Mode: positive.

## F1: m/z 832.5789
[184.0723, 100]
[832.5848, 53] <precursor>
[146.9807, 39]
[773.4981, 32]
[649.5298, 24]
[647.4973, 23] <C36H72O7P+>
[771.4976, 17]
[185.0733, 13]
[648.4758, 12] <C38H67NO5P+>
[361.2769, 12] <C26H35N+•>
[124.9987, 12] <C2H6O4P+>
[364.2990, 11]
[396.2104, 11]
[647.5592, 10] <C41H75O5+>
[830.5624, 10]
[776.6359, 10]
[405.2593, 10] <C31H33+>
[650.4996, 10]
[772.4888, 9]
[766.5641, 9]
[407.1555, 9]
[625.5163, 9]
[385.2668, 9]
[203.1768, 8]
[830.6727, 7]
[650.5844, 7]
[626.4141, 7] <C34H61NO7P+>
[788.5526, 7] <C46H79NO7P+>
Call: Likely formula C48H82NO8P ([M+H]+, ion C48H83NO8P+). Class: Glycerophospholipids. This scan alone may not settle the call. Estimated probability 0.74. Elutes at 660 s.

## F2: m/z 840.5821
[184.0733, 100]
[838.6373, 14]
[837.6140, 13]
[781.5267, 10]
[265.1930, 9]
[771.5928, 9]
[87.0482, 8]
[840.5865, 8] <precursor>
[770.5908, 7]
[363.2861, 7]
[676.4948, 6]
[769.5960, 6]
[782.5750, 6]
[377.2192, 6] <C20H35NaO3P+>
[658.5114, 6]
[767.5842, 6]
[836.6144, 6]
[508.3529, 5]
[713.4326, 5]
[491.0585, 5]
[635.5256, 5]
[837.8011, 5]
[777.6074, 5]
[285.2495, 5]
[584.3734, 5] <C31H55NO7P+>
[710.5286, 5]
[613.4504, 5]
[721.4700, 5]
Call: Tentative composition C48H84NNaO7P+. This ion alone may not settle the call. Estimated probability 0.79. Elutes at 677 s.

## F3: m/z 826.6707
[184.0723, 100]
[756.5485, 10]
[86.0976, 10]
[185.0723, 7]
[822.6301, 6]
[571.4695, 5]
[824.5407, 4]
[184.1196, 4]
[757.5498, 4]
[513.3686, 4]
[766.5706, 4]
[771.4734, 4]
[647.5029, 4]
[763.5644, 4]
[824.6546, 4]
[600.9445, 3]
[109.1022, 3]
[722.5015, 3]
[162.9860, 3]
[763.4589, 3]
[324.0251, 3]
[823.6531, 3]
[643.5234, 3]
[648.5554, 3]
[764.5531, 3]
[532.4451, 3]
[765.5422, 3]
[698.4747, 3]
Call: Likely formula C48H92NO7P ([M+H]+, ion C48H93NO7P+). Class: Glycerophospholipids. This scan alone may not settle the call. Estimated probability 0.79. Elutes at 693 s.

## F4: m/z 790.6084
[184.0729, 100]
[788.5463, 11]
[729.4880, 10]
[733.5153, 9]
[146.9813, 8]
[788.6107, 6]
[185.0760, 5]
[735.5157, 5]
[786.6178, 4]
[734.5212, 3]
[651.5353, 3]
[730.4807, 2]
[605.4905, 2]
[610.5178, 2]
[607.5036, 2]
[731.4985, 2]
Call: Tentative composition C47H85NO6P+. Elutes at 723 s.

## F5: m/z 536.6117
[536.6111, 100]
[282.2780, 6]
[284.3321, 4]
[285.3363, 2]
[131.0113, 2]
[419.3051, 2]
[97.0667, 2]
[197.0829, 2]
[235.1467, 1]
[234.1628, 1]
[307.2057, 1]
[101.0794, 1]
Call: Tentative composition C37H78N+. Elutes at 726 s.

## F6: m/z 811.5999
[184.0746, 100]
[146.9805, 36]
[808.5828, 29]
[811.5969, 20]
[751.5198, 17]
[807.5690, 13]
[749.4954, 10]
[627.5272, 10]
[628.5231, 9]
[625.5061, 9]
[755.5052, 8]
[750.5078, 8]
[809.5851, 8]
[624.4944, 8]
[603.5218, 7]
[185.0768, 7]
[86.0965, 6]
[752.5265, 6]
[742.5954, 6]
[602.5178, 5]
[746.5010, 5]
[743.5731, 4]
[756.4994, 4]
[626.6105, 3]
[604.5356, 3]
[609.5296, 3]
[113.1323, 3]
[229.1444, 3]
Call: Probably PC 38:4, C46H84NO8P, as [M+H]+. What was isolated is the M+1 isotope of that ion. Estimated probability 0.71. Elutes at 744 s.

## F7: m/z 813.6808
[184.0731, 100]
[146.9823, 24]
[811.6075, 18]
[755.5017, 12]
[810.5986, 12]
[185.0767, 9]
[751.5097, 8]
[746.5221, 7]
[627.5453, 6] <C38H76O4P+>
[756.5306, 6]
[809.5742, 5]
[742.5943, 5]
[628.5405, 5] <C37H75NO4P+>
[125.0010, 5]
[604.5253, 4]
[750.5157, 4]
[137.0678, 4]
[810.5389, 4]
[186.0756, 4]
[752.5278, 4]
[631.6177, 4]
[743.5931, 4]
[626.5070, 4]
[125.1290, 3]
[764.5491, 3]
[629.5333, 3]
[468.2881, 3]
[684.5195, 3]
Call: Probably SM 42:2;O2, C47H93N2O6P, as [M+H]+. Estimated probability 0.75. Elutes at 748 s.

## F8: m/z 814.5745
[184.0729, 100]
[264.2722, 13]
[185.0741, 13]
[814.5683, 12] <precursor>
[755.5062, 11]
[810.5953, 8]
[757.5137, 6] <C45H74O7P+>
[756.5626, 5] <C46H79NO5P+>
[609.5168, 5]
[146.9798, 5]
[756.5193, 5]
[628.5543, 5]
[784.6326, 4]
[633.4980, 4]
[630.6054, 4]
[811.6099, 4]
[611.5352, 3]
[265.2974, 3]
[727.3802, 3]
[744.5571, 3]
[812.5504, 3]
[759.5254, 3]
[751.5501, 3]
[683.5038, 3]
[147.9786, 3]
[121.1262, 3]
[197.0761, 3]
[630.5439, 3]
Call: Tentatively the lipid PC O-40:8;O (C48H82NO8P, [M+H-H2O]+). Estimated probability 0.58. Elutes at 772 s.

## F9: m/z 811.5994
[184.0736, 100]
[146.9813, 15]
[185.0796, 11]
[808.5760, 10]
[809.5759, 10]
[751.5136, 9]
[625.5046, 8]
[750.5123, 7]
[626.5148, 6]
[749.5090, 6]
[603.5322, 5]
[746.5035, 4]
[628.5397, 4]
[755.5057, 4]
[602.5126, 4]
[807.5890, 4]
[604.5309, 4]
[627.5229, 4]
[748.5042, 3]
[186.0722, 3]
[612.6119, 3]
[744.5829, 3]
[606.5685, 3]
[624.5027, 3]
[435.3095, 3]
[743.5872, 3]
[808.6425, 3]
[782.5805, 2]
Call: Tentatively the lipid PC 38:4 (C46H84NO8P, [M+H]+). What was isolated is the M+1 isotope of that ion. Estimated probability 0.55. Elutes at 783 s.

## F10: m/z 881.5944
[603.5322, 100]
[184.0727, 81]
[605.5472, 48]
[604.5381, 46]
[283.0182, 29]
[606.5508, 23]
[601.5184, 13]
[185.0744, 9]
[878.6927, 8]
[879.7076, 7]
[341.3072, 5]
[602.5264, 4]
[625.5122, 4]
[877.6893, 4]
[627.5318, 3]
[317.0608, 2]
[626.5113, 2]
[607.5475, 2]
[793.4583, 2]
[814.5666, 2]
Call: Tentative composition C45H87NO13P+. What was isolated is the M+1 isotope of that ion. Estimated probability 0.78. Elutes at 797 s.

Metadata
Sample origin: Homo sapiens
Mass spectrometer: maXis
Material: sputum
Clinical group: cystic fibrosis
Method: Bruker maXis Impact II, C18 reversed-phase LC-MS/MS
Extract: ethyl acetate and methanol
Title: Longitudinal CF Sputum Samples
Keywords: Cystic Fibrosis
Accession: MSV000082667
